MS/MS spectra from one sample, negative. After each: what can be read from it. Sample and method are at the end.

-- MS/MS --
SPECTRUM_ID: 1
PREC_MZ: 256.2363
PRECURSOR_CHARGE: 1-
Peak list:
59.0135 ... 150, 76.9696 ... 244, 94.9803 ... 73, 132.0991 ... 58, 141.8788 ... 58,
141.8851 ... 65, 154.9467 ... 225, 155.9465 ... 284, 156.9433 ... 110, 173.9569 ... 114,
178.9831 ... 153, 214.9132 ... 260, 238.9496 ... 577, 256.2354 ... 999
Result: Composition C16H31O2-; not identified further. The selected precursor is its M+1 isotope peak. The spectrum may be mixed. Elutes at 13.6 min. Collision energy 35.

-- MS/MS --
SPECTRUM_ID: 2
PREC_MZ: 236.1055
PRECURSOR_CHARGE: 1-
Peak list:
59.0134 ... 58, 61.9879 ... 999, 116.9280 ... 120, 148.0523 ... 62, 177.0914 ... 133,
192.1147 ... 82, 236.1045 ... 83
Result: Small ions: 59.0134 C2H3O2-. Ranked ion formulas (unconfirmed): C9H19NO4P- (80% of fragment height). Elutes at 13.6 min. Collision energy 35.

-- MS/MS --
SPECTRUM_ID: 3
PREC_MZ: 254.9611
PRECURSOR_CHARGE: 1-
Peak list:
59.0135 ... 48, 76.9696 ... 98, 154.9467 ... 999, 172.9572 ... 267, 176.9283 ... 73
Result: Likely inorganic or metal-containing ion. The spectrum may be mixed. Elutes at 13.6 min. Collision energy 35.

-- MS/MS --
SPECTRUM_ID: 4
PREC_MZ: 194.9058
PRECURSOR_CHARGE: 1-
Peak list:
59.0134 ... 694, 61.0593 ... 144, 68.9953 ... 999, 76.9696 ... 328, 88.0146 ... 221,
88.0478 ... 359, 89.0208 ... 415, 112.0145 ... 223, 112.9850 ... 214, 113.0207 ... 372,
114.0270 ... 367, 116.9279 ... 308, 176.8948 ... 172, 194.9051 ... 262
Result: Unknown. The spectrum may be mixed. Elutes at 13.7 min. Collision energy 35.

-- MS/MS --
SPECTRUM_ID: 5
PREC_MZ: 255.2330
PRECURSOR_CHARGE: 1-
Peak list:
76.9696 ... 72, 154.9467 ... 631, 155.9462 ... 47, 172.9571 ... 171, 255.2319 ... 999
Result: Composition C16H31O2-; not identified further. Elutes at 13.7 min. Collision energy 35.

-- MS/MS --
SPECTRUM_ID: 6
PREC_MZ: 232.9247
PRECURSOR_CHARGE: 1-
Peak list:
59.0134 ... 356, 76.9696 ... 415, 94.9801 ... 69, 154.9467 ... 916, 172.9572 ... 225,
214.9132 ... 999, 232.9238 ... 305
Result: Likely inorganic or metal-containing ion. Elutes at 13.7 min. Collision energy 35.

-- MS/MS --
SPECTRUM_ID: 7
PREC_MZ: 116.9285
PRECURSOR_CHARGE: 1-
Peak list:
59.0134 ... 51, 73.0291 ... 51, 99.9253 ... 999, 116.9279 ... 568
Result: Likely inorganic or metal-containing ion. This scan alone may not settle the call. Elutes at 13.7 min. Collision energy 35.

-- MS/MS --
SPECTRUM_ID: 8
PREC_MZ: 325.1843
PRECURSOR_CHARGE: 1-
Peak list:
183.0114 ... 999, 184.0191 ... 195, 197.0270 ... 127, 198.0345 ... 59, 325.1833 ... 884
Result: [M-H]- of C18H30O3S; a weak lead is 4-dodecan-6-ylbenzenesulfonic acid, CCCCCCC(CCCCC)c1ccc(S(=O)(=O)O)cc1 or something close to it. Elutes at 13.7 min. Collision energy 35.
Chance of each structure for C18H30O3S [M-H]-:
- 4-dodecan-3-ylbenzenesulfonic acid, CCCCCCCCCC(CC)c1ccc(S(=O)(=O)O)cc1, p=0.30
- 4-dodecan-2-ylbenzenesulfonic acid, CCCCCCCCCCC(C)c1ccc(S(=O)(=O)O)cc1, p=0.09
- 4-dodecan-6-ylbenzenesulfonic acid, CCCCCCC(CCCCC)c1ccc(S(=O)(=O)O)cc1, p=0.03
- 4-(4,6,8-trimethylnonan-3-yl)benzenesulfonic acid, CCC(c1ccc(S(=O)(=O)O)cc1)C(C)CC(C)CC(C)C, p=0.03
- none of these, p=0.55
Fragment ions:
- 183.0114 = C8H7O3S-
- 184.0191 = C8H8O3S-•
- 197.0270 = C9H9O3S-
- 325.1833 = C18H29O3S- (precursor)

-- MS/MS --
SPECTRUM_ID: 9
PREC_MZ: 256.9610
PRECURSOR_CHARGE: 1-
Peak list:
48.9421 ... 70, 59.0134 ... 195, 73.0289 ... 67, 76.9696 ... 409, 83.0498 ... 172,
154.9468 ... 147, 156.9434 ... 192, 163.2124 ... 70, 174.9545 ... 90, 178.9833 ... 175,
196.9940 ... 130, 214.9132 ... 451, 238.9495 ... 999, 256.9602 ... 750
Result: Likely inorganic or metal-containing ion. Elutes at 13.7 min. Collision energy 35.

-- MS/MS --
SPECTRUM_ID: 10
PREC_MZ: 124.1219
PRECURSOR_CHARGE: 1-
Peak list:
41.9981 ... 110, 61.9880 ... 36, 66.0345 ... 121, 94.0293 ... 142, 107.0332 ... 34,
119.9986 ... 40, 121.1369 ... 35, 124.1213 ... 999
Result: Unknown. Elutes at 13.7 min. Collision energy 35.

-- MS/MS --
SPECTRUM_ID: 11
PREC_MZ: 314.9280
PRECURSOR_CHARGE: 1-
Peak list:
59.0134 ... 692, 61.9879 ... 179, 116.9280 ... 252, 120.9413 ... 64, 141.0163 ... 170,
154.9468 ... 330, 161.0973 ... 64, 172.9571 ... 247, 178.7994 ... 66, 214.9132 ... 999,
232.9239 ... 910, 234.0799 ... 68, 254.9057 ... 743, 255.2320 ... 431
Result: Likely inorganic or metal-containing ion. Elutes at 13.7 min. Collision energy 35.

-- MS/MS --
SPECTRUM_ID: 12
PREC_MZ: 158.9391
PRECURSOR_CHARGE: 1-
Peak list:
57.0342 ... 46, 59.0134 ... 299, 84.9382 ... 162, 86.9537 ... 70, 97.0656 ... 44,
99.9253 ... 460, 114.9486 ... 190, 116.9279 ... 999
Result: Likely inorganic or metal-containing ion. Elutes at 13.7 min. Collision energy 35.

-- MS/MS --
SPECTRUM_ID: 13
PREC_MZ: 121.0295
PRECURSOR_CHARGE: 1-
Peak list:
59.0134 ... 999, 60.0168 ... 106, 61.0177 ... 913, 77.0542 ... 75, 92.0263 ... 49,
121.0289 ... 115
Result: C7H5O2-; most likely C7H6O2 as [M-H]-. No structure assigned. Elutes at 13.7 min. Collision energy 35.

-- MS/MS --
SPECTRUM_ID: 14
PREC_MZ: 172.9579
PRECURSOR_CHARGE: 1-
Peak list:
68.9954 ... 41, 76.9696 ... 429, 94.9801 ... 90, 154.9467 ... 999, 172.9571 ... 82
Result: Likely inorganic or metal-containing ion. Elutes at 13.7 min. Collision energy 35.

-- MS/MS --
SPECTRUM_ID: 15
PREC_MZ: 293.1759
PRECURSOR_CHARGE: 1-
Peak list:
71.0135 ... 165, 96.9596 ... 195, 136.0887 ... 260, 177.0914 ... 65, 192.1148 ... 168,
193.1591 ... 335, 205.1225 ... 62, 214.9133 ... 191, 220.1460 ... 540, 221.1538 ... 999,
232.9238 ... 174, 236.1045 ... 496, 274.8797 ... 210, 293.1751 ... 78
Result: [M-H]- of C17H26O4; probably CC(C)(C)C1=CC(O)(CCC(=O)O)C=C(C(C)(C)C)C1=O or a near isomer. Likely class: Prenol lipids. Elutes at 13.7 min. Collision energy 35.
Chance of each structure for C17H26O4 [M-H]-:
- CC(C)(C)C1=CC(O)(CCC(=O)O)C=C(C(C)(C)C)C1=O, p=0.44
- none of these, p=0.56
Fragment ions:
- 71.0135 = C3H3O2-
- 136.0887 = C9H12O-•
- 177.0914 = C11H13O2-
- 192.1148 = C12H16O2-•
- 193.1591 = C13H21O-
- 205.1225 = C13H17O2-
- 220.1460 = C14H20O2-•
- 221.1538 = C14H21O2-
- 236.1045 = C13H16O4-•
- 293.1751 = C17H25O4- (precursor)

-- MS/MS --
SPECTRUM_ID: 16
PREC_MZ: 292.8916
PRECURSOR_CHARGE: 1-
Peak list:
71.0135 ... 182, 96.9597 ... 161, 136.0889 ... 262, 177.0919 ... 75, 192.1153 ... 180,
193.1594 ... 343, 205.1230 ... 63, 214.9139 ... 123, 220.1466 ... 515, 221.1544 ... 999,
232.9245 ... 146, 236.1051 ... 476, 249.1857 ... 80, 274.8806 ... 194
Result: Small ions: 71.0135 C3H3O2-. The spectrum may be mixed. Elutes at 13.7 min. Collision energy 35.

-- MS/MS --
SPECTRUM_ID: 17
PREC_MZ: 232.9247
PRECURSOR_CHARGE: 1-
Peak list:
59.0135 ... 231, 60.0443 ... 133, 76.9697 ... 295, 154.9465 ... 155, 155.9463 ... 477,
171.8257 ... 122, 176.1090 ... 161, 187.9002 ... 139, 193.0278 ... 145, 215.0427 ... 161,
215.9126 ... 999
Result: Likely inorganic or metal-containing ion. Elutes at 13.7 min. Collision energy 35.

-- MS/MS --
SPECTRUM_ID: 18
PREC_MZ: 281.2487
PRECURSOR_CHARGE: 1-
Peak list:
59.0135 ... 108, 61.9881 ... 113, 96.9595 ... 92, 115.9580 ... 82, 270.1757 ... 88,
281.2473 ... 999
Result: Best ion formula, uncertain: C18H33O2-. Elutes at 13.7 min. Collision energy 35.

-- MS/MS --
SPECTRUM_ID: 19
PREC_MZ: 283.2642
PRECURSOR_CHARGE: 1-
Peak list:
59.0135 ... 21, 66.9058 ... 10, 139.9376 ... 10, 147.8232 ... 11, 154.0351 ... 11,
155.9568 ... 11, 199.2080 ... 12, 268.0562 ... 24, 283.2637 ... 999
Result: C18H35O2-; most likely C18H36O2 as [M-H]-. No structure assigned. Elutes at 13.7 min. Collision energy 35.

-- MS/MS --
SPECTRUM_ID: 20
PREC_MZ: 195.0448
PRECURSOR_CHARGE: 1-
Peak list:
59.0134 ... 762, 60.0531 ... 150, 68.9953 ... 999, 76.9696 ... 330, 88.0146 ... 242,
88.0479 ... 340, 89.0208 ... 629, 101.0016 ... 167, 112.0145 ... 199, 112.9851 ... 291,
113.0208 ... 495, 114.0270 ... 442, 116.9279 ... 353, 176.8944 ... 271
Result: Best ion formula, uncertain: C5H11N2O4S-. This spectrum alone may not be enough to confirm it. Some main peaks are unassigned, so the spectrum may be mixed. The spectrum may be mixed. Elutes at 13.7 min. Collision energy 35.

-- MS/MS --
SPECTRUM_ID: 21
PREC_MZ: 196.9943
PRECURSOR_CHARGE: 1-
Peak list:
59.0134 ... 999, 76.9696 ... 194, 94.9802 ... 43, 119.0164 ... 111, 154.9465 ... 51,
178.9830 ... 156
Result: Losses from the precursor: H2O to 178.9830. Ranked ion formulas (unconfirmed): C5H9O4S2- (85% of fragment height). The first would be C5H10O4S2 as [M-H]-. Assuming C5H9O4S2-: fragments: 178.9830 C5H7O3S2-, 154.9465 C2H3O4S2-, 119.0164 C4H7O2S-, 94.9802 CH3O3S-, 76.9696 CHO2S-, 59.0134 C2H3O2-. Elutes at 13.7 min. Collision energy 35.

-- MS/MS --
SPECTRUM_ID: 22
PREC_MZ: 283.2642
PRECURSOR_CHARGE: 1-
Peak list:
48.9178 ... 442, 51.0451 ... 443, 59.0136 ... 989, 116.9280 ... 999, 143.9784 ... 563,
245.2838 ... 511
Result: C18H35O2-; most likely C18H36O2 as [M-H]-. No structure assigned. Some main peaks are unassigned, so the spectrum may be mixed. Elutes at 13.7 min. Collision energy 35.

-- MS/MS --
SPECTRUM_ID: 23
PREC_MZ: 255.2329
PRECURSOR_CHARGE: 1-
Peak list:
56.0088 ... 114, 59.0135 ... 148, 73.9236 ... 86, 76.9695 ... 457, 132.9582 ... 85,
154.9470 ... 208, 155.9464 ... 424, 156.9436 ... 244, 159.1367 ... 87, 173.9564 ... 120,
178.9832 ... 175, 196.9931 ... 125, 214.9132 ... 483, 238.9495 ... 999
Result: Composition C16H31O2-; not identified further. This scan alone may not settle the call. Some main peaks are unassigned, so the spectrum may be mixed. Elutes at 13.7 min. Collision energy 35.

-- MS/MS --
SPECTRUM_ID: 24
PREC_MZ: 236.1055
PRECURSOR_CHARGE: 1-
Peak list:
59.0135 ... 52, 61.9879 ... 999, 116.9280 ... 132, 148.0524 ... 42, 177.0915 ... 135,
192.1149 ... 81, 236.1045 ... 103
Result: Small ions: 59.0135 C2H3O2-. Ranked ion formulas (unconfirmed): C9H19NO4P- (64% of fragment height). Elutes at 13.7 min. Collision energy 35.

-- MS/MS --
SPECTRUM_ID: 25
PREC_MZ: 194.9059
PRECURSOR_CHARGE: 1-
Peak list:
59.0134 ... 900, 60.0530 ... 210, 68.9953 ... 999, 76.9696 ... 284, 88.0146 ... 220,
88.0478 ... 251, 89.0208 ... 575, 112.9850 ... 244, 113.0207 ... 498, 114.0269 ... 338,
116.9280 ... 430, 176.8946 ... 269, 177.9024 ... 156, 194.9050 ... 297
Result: No confident match or formula. The spectrum may be mixed. Elutes at 13.7 min. Collision energy 35.

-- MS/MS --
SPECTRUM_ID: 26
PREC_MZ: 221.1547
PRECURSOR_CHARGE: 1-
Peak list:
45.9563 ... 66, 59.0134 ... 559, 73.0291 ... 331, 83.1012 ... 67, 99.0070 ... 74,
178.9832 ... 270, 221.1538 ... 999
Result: C14H21O2-; most likely C14H22O2 as [M-H]-. No structure assigned. Elutes at 13.7 min. Collision energy 35.
Chance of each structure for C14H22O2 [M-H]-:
- 2,5-Di-tert-butylhydroquinone, CC(C)(C)c1cc(O)c(C(C)(C)C)cc1O, p=0.31
- 2,6-Di-tert-butylhydroquinone, CC(C)(C)c1cc(O)cc(C(C)(C)C)c1O, p=0.08
- 3,5,7-trimethyladamantane-1-carboxylic acid, CC12CC3(C)CC(C)(C1)CC(C(=O)O)(C2)C3, p=0.05
- none of these, p=0.56
Fragment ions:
- 59.0134 = C2H3O2-
- 73.0291 = C3H5O2-
- 221.1538 = C14H21O2- (precursor)

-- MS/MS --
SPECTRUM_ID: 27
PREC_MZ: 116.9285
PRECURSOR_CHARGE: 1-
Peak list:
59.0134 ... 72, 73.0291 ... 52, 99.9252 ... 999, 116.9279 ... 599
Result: Likely inorganic or metal-containing ion. This scan alone may not settle the call. Elutes at 13.7 min. Collision energy 35.

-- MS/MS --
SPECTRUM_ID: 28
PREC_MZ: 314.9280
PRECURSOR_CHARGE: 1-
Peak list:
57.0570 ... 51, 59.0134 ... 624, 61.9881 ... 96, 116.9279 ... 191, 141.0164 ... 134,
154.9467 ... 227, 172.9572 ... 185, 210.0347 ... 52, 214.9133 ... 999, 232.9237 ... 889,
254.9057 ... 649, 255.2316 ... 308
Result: Likely inorganic or metal-containing ion. Elutes at 13.7 min. Collision energy 35.

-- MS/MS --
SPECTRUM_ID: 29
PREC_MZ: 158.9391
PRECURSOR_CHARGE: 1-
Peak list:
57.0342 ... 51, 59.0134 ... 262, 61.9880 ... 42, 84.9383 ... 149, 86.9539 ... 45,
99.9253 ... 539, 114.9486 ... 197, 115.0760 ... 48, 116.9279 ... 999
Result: Likely inorganic or metal-containing ion. Elutes at 13.8 min. Collision energy 35.

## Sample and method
Organism: Homo sapiens
Acquired on: Thermo Orbitrap Fusion Lumos Tribrid
Study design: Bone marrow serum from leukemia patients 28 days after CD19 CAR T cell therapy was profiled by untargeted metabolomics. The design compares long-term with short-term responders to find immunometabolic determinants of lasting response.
Run details: treatment: CD19 CAR T cell therapy; time: day 28 after CAR T infusion; clinical group: leukemia, long-term responder to CD19 CAR T therapy; material: bone marrow serum; method: HILIC negative
Data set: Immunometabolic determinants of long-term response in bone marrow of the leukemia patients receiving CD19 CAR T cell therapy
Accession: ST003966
